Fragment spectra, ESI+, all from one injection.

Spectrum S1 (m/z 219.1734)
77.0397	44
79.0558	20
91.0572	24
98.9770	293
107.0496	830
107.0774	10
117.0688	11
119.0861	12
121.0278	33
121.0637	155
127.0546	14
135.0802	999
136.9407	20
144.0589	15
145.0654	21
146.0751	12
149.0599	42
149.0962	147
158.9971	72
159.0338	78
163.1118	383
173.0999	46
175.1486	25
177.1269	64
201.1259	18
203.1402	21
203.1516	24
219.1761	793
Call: Neutral losses: C4H8 to 163.1118. Candidate ion formulas, none certain: C15H23O+ (score 0.81, explains 60%). Under C15H23O+: assigned ions: 177.1269 C12H17O+, 163.1118 C11H15O+, 149.0962 C10H13O+, 135.0802 C9H11O+, 121.0637 C8H9O+, 107.0496 C7H7O+, 77.0397 C6H5+. Eluted at 1.0 min.

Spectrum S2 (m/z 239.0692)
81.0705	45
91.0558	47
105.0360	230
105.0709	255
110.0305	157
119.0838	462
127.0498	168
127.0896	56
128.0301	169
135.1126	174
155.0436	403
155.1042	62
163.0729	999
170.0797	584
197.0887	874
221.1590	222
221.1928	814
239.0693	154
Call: By mass alone: 105.0709 C8H9+. Eluted at 1.0 min.

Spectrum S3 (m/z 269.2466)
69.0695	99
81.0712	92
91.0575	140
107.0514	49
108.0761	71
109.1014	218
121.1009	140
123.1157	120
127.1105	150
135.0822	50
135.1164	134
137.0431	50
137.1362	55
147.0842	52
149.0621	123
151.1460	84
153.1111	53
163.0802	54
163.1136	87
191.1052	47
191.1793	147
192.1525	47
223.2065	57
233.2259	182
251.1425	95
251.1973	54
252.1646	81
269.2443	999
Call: Neutral losses: 2 H2O to 233.2259, C2H6O to 223.2065. Candidate ion formulas, none certain: C17H33O2+ (score 0.57, explains 51%). Under C17H33O2+: fragment formulas: 233.2259 C17H29+, 223.2065 C15H27O+, 191.1793 C14H23+, 135.1164 C10H15+, 127.1105 C8H15O+, 123.1157 C9H15+, 121.1009 C9H13+, 109.1014 C8H13+, 69.0695 C5H9+. Eluted at 1.0 min.

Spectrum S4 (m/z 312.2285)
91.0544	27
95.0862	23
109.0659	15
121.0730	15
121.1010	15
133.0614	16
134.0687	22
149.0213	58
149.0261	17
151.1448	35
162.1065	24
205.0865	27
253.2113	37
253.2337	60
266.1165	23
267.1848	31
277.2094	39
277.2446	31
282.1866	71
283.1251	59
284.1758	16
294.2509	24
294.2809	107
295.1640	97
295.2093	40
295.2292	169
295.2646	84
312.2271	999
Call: By mass alone: 121.1010 C9H13+, 109.0659 C7H9O+, 95.0862 C7H11+, 91.0544 C7H7+. Often a marker: 91.0544 (benzyl or tropylium); isomers are possible. Eluted at 1.0 min.

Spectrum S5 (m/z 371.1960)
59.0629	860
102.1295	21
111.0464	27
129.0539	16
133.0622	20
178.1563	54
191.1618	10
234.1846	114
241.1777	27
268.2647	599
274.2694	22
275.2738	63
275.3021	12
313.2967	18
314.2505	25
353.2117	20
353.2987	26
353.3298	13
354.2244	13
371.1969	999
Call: Composition C21H27N2O4+; not identified further. Another ion of the same compound would help confirm this. Eluted at 1.0 min.

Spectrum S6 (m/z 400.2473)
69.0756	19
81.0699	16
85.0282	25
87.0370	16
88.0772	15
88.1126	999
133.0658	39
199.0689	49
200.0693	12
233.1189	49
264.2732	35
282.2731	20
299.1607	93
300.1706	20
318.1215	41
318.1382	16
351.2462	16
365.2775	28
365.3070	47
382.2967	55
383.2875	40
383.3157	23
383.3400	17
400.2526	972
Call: By mass alone: 88.1126 C5H14N+. Candidate ion formulas, none certain: C17H39NO7P+ (score 0.11, explains 49%). Eluted at 1.1 min.

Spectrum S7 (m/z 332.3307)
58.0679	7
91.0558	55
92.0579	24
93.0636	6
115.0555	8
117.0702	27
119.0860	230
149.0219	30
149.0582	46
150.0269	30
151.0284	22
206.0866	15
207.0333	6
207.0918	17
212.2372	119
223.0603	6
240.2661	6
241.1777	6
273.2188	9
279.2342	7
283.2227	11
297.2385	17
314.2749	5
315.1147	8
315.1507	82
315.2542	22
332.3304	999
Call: Tentatively dodecyl-[(4-ethylphenyl)methyl]-dimethylazanium, CCCCCCCCCCCC[N+](C)(C)Cc1ccc(CC)cc1 or a related isomer (C23H42N, [M]+). Eluted at 1.1 min.
Assigned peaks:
  332.3304 = precursor
  212.2372 = C14H30N+
  119.0860 = C9H11+
  117.0702 = C9H9+
Chance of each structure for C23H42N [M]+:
  dodecyl-[(4-ethylphenyl)methyl]-dimethylazanium, CCCCCCCCCCCC[N+](C)(C)Cc1ccc(CC)cc1, p=62%
  something else, p=38%

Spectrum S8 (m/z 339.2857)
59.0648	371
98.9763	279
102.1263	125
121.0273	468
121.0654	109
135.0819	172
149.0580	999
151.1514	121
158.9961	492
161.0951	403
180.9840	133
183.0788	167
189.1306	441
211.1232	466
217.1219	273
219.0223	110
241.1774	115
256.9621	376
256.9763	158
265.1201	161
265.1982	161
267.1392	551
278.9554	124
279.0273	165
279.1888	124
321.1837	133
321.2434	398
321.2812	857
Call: By mass alone: 121.0654 C8H9O+. Eluted at 1.2 min.

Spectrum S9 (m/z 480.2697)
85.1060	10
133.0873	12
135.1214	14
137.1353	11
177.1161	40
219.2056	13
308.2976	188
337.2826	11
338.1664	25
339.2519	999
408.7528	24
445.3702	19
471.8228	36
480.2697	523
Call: Ion formula probably C22H43NO8P+. Likely class: Glycerophospholipids. A better scan would help confirm this. Eluted at 1.3 min.
Assigned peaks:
  480.2697 = precursor
  339.2519 = C20H35O4+

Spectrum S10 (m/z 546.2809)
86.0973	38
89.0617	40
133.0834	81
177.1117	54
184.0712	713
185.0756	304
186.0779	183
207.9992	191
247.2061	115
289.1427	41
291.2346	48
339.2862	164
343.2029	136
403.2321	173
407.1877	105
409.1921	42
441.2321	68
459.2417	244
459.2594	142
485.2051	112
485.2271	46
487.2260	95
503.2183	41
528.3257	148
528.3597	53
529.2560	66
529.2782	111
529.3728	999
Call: Ion formula probably C26H45NO9P+. This spectrum alone may not be enough to confirm it. Eluted at 1.3 min.

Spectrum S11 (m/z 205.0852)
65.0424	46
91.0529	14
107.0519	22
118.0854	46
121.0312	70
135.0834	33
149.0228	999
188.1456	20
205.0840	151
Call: Tentatively Monobutyl phthalate, CCCCOC(=O)c1ccccc1C(=O)O (C12H14O4, [M+H-H2O]+). Likely class: Benzene and substituted derivatives. A better scan would help confirm this. Eluted at 1.3 min.
Assigned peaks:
  205.0840 = precursor
  149.0228 = C8H5O3+
Chance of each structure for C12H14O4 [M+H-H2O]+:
  Monobutyl phthalate, CCCCOC(=O)c1ccccc1C(=O)O, p=51%
  something else, p=49%

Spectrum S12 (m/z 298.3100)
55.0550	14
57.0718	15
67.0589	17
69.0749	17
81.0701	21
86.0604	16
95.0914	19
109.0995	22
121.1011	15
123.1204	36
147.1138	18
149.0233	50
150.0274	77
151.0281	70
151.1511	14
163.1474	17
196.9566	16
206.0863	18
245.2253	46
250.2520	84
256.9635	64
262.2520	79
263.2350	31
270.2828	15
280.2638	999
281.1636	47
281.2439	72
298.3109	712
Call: Ion formula probably C19H40NO+. This spectrum alone may not be enough to confirm it. Eluted at 1.3 min.

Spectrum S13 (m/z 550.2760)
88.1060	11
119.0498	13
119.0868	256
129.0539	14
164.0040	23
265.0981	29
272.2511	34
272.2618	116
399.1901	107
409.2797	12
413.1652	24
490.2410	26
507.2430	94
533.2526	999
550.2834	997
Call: Neutral losses: NH3 to 533.2526. Eluted at 1.3 min.

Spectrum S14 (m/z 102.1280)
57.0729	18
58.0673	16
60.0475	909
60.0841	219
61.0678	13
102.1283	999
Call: Ion formula probably C6H16N+. Eluted at 1.4 min.

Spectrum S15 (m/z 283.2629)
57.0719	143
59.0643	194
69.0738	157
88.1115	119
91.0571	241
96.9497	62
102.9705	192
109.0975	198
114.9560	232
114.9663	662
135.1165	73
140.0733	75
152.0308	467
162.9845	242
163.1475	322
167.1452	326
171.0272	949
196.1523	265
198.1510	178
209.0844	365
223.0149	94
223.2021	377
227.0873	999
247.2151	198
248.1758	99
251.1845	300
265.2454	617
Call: Ion formula probably C18H35O2+. Eluted at 1.4 min.

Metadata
Species: Mus musculus
Study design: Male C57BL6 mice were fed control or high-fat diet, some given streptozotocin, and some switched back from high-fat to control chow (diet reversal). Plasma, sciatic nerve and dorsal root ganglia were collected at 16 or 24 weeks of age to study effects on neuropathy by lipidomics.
Treatment: control diet
Time: 16 weeks of age
Strain: C57BL/6
Material: dorsal root ganglia
Data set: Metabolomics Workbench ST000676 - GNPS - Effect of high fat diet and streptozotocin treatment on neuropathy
